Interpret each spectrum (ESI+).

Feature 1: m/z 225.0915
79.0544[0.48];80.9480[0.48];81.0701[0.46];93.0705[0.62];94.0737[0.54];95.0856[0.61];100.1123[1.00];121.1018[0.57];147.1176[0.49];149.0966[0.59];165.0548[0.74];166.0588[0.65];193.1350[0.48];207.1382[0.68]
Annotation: By mass alone: 149.0966 C10H13O+, 147.1176 C11H15+, 100.1123 C6H14N+, 93.0705 C7H9+, 79.0544 C6H7+. It comes off at 12.4 min.

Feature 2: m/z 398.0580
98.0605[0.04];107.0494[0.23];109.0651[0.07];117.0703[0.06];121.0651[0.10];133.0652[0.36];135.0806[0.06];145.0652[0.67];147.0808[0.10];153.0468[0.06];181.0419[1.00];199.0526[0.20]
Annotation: [M+H]+ of C16H11ClF6N2O; best candidate, uncertain: Fluopyram, O=C(NCCc1ncc(C(F)(F)F)cc1Cl)c1ccccc1C(F)(F)F. What was isolated is the M+1 isotope of that ion. Estimated probability 0.64. It comes off at 15.6 min.

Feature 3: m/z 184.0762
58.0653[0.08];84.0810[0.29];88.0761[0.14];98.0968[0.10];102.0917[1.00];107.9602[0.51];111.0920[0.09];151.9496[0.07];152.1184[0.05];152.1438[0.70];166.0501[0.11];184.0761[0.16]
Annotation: By mass alone: 111.0920 C6H11N2+, 88.0761 C4H10NO+, 58.0653 C3H8N+. It comes off at 11.9 min.

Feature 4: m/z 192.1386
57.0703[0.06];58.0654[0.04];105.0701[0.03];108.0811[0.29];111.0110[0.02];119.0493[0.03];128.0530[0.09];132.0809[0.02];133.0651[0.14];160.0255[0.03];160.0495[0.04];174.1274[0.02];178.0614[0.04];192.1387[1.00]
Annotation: Ion C12H18NO+, likely [M+H]+ of C12H17NO; structure open. Estimated probability 0.87. It comes off at 14.9 min.
Fragment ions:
  57.0703 C4H9+
  58.0654 C3H8N+
  105.0701 C8H9+ loss of C4H9NO
  108.0811 C7H10N+ loss of C5H8O
  119.0493 C8H7O+ loss of C4H11N
  132.0809 C9H10N+ loss of C3H8O
  133.0651 C9H9O+ loss of C3H9N
  174.1274 C12H16N+ loss of H2O
  192.1387 C12H18NO+ (precursor)

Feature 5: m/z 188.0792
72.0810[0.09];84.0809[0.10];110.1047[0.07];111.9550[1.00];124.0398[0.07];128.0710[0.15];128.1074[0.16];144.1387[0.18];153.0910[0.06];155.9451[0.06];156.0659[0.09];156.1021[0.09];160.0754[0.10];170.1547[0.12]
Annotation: By mass alone: 156.0659 C7H10NO3+, 128.0710 C6H10NO2+, 84.0809 C5H10N+, 72.0810 C4H10N+. It comes off at 11.6 min.

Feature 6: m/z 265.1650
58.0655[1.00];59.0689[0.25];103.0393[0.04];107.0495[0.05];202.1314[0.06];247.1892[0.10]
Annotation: Best ion formula, uncertain: C12H25O6+. A better scan would help confirm this. Much of the strong signal is not assigned to this ion. It comes off at 10.8 min.

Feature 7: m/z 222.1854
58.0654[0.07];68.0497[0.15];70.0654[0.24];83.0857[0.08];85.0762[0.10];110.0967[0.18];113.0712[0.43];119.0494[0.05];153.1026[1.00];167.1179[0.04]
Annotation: Ion C14H24NO+, likely [M+H]+ of C14H23NO; structure open. Much of the strong signal is not assigned to this ion. It comes off at 12.2 min.

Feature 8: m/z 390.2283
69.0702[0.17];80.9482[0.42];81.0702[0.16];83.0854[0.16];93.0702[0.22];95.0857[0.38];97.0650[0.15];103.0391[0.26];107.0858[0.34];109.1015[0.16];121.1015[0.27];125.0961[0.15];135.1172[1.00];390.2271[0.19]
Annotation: Best ion formula, uncertain: C22H32NO5+. Estimated probability 0.75. It comes off at 15.5 min.
Fragment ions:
  69.0702 C5H9+
  81.0702 C6H9+
  83.0854 C6H11+
  93.0702 C7H9+
  95.0857 C7H11+
  97.0650 C6H9O+
  103.0391 C4H7O3+
  107.0858 C8H11+
  109.1015 C8H13+
  121.1015 C9H13+
  125.0961 C8H13O+
  135.1172 C10H15+
  390.2271 C22H32NO5+ (precursor)

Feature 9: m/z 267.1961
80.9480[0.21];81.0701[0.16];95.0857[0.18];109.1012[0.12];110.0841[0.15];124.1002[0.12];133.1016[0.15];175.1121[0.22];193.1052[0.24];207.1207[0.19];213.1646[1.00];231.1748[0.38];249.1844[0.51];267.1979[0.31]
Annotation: Ion C16H27O3+, likely [M+H]+ of C16H26O3; structure open. Estimated probability 0.88. It comes off at 14.2 min.
Fragment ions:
  81.0701 C6H9+
  95.0857 C7H11+
  109.1012 C8H13+
  133.1016 C10H13+
  213.1646 C16H21+ loss of 3 H2O
  231.1748 C16H23O+ loss of 2 H2O
  267.1979 C16H27O3+ (precursor)

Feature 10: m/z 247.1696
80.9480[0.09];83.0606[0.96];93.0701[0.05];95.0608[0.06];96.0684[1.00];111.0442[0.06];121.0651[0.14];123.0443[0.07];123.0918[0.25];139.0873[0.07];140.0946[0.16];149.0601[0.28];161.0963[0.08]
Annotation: By mass alone: 161.0963 C11H13O+, 123.0443 C7H7O2+, 121.0651 C8H9O+, 111.0442 C6H7O2+, 83.0606 C4H7N2+. It comes off at 13.9 min.

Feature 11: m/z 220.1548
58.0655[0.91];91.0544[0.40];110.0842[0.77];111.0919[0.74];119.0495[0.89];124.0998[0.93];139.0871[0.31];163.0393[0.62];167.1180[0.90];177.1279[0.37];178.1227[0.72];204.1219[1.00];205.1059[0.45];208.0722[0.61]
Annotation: Best ion formula, uncertain: C10H22NO4+. A better scan would help confirm this. Much of the strong signal is not assigned to this ion. It comes off at 12.0 min.

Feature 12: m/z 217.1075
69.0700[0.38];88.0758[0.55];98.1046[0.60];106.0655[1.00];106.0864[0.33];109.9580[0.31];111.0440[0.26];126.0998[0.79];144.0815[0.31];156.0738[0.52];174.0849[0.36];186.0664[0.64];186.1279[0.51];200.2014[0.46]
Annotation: Losses from the precursor: CH5N to 186.0664. By mass alone: 144.0815 C10H10N+, 111.0440 C6H7O2+, 106.0864 C4H12NO2+, 106.0655 C7H8N+, 88.0758 C4H10NO+, 69.0700 C5H9+. It comes off at 15.1 min.

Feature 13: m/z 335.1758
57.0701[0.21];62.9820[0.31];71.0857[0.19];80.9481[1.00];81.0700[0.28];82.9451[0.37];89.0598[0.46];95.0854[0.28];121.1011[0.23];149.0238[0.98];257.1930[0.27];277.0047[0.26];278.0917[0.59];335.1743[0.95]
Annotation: By mass alone: 95.0854 C7H11+, 89.0598 C4H9O2+, 81.0700 C6H9+, 71.0857 C5H11+, 57.0701 C4H9+. Commonly read as 89.0598 (polyethylene glycol unit), though other structures fit. It comes off at 15.7 min.

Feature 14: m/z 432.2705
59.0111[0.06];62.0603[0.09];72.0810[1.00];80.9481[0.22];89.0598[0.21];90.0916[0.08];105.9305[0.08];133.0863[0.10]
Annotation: By mass alone: 133.0863 C6H13O3+, 90.0916 C4H12NO+, 89.0598 C4H9O2+, 72.0810 C4H10N+, 62.0603 C2H8NO+. Commonly read as 89.0598 (polyethylene glycol unit), though other structures fit. It comes off at 11.8 min.

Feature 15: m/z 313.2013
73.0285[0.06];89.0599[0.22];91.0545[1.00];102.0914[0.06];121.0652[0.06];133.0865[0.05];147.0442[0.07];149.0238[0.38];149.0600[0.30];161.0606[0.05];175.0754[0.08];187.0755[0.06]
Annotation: By mass alone: 133.0865 C6H13O3+, 121.0652 C8H9O+, 102.0914 C5H12NO+, 91.0545 C7H7+, 89.0599 C4H9O2+, 73.0285 C3H5O2+. Commonly read as 91.0545 (benzyl or tropylium), 89.0599 (polyethylene glycol unit), though other structures fit. It comes off at 10.9 min.

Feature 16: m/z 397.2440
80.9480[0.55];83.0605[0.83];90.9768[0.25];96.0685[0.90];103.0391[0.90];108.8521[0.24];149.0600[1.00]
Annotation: By mass alone: 103.0391 C4H7O3+, 83.0605 C4H7N2+. It comes off at 11.3 min.

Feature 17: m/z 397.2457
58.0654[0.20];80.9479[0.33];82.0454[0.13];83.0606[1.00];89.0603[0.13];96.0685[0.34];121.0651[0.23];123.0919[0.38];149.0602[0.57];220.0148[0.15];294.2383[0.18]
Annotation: Tentative formulas, best first: C19H33N4O5+, score 0.62. The first would be C19H32N4O5 as [M+H]+. Assuming C19H33N4O5+: main product ions: 149.0602 C9H9O2+, 123.0919 C7H11N2+, 121.0651 C8H9O+, 83.0606 C4H7N2+, 58.0654 C3H8N+. It comes off at 13.7 min.

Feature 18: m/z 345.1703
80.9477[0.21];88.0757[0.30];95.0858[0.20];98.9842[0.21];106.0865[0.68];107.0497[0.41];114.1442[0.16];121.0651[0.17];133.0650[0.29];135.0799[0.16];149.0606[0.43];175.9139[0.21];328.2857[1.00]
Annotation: By mass alone: 133.0650 C9H9O+, 121.0651 C8H9O+, 107.0497 C7H7O+, 106.0865 C4H12NO2+, 95.0858 C7H11+, 88.0757 C4H10NO+. It comes off at 14.7 min.

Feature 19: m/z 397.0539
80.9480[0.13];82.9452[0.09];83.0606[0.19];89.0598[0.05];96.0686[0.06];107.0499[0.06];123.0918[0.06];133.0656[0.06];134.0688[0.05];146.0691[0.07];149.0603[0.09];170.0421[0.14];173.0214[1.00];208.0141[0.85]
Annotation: Likely Fluopyram, O=C(NCCc1ncc(C(F)(F)F)cc1Cl)c1ccccc1C(F)(F)F (C16H11ClF6N2O, [M+H]+). Estimated probability 0.89. It comes off at 15.6 min.
Fragment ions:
  83.0606 C4H7N2+
  107.0499 C7H7O+
  123.0918 C7H11N2+
  133.0656 C9H9O+
  170.0421 C8H6F2NO+
  173.0214 C8H4F3O+ from *C(=O)c1ccccc1C(F)(F)F
  208.0141 C8H6ClF3N+ from *CCc1ncc(C(F)(F)F)cc1Cl
Chance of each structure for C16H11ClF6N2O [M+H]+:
  Fluopyram, O=C(NCCc1ncc(C(F)(F)F)cc1Cl)c1ccccc1C(F)(F)F 0.89
  something else 0.11

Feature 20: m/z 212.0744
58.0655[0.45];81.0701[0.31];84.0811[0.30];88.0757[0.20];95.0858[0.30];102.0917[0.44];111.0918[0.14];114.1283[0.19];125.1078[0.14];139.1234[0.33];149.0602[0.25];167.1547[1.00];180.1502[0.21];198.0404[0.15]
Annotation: By mass alone: 95.0858 C7H11+, 88.0757 C4H10NO+, 84.0811 C5H10N+, 81.0701 C6H9+, 58.0655 C3H8N+. Commonly read as 84.0811 (lysine or pipecolate immonium), though other structures fit. It comes off at 12.1 min.

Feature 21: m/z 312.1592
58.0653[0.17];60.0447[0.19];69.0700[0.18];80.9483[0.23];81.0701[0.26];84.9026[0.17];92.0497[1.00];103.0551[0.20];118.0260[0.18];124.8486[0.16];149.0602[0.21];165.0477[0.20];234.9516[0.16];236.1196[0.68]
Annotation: Best ion formula, uncertain: C19H22NO3+. A better scan would help confirm this. Estimated probability 0.62. It comes off at 15.1 min.
Fragment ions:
  58.0653 C3H8N+
  60.0447 C2H6NO+
  69.0700 C5H9+
  81.0701 C6H9+
  92.0497 C6H6N+
  103.0551 C8H7+
  149.0602 C9H9O2+
  236.1196 C17H16O+•

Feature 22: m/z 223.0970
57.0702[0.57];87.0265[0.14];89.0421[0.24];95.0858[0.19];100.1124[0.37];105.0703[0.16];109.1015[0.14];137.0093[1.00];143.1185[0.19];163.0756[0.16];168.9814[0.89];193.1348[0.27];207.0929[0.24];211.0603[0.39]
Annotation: Best ion formula, uncertain: C12H15O4+. Much of the strong signal is not assigned to this ion. It comes off at 14.1 min.

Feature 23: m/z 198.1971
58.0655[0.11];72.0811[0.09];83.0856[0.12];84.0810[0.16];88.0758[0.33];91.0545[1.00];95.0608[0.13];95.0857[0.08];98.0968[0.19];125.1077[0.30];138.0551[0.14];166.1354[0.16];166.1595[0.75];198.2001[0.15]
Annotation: Ion C11H24N3+, likely [M+H]+ of C11H23N3; structure open. Estimated probability 0.71. It comes off at 14.2 min.
Fragment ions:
  58.0655 C3H8N+
  72.0811 C4H10N+
  83.0856 C6H11+
  84.0810 C5H10N+
  91.0545 C7H7+
  95.0608 C5H7N2+
  95.0857 C7H11+
  98.0968 C6H12N+
  125.1077 C7H13N2+ loss of C4H11N

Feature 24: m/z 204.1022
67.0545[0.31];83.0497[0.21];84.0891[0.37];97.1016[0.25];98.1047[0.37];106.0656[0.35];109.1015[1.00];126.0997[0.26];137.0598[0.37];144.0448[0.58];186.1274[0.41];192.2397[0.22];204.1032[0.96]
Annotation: Ion formula C12H14NO2+; adduct and structure open. It comes off at 13.5 min.

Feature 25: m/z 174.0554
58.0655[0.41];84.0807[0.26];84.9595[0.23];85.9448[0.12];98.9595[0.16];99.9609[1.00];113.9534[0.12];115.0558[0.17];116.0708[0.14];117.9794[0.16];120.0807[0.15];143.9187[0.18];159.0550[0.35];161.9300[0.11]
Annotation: Unknown. It comes off at 11.2 min.

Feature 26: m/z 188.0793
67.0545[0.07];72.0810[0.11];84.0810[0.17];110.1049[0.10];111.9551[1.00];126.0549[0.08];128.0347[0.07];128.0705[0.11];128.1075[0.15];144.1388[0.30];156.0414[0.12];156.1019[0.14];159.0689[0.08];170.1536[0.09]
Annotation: By mass alone: 128.0347 C5H6NO3+, 126.0549 C6H8NO2+, 84.0810 C5H10N+, 72.0810 C4H10N+, 67.0545 C5H7+. Commonly read as 84.0810 (lysine or pipecolate immonium), though other structures fit. It comes off at 13.1 min.

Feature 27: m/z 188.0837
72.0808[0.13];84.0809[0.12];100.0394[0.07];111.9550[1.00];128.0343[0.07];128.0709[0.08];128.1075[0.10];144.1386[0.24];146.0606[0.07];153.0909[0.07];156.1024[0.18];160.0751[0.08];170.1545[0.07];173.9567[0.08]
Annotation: By mass alone: 128.1075 C7H14NO+, 84.0809 C5H10N+, 72.0808 C4H10N+. It comes off at 12.3 min.

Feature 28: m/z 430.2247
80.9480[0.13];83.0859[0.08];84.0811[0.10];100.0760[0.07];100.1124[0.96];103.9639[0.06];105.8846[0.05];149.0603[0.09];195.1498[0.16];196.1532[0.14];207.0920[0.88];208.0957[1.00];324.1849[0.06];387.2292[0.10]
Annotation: By mass alone: 100.1124 C6H14N+, 100.0760 C5H10NO+, 84.0811 C5H10N+, 83.0859 C6H11+. It comes off at 14.4 min.

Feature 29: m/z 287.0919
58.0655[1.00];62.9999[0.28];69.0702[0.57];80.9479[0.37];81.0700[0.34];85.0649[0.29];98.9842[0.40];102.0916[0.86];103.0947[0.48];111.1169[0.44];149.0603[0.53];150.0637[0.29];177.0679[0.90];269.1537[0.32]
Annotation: By mass alone: 102.0916 C5H12NO+, 85.0649 C5H9O+, 81.0700 C6H9+, 69.0702 C5H9+, 58.0655 C3H8N+. It comes off at 15.6 min.

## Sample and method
Acquired on: Q Exactive
Preparation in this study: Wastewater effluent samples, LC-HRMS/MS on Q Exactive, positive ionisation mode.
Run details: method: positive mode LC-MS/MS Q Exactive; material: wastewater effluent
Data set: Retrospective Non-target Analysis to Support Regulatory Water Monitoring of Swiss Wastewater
Keywords: wastewater, wastewater effluent
